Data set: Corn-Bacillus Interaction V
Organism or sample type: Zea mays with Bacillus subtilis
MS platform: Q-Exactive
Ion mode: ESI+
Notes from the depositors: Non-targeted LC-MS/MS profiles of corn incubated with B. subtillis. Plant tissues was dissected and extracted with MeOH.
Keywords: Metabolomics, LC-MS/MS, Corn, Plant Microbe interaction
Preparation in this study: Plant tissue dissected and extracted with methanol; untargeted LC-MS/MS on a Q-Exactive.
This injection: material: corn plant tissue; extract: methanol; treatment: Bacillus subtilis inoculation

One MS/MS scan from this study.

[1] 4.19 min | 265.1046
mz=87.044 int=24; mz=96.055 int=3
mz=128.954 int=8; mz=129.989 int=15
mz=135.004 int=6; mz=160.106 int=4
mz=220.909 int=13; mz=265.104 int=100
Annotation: Low-mass fragments fit 96.055 C4H6N3+, 87.044 C4H7O2+. No formula scored well. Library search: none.
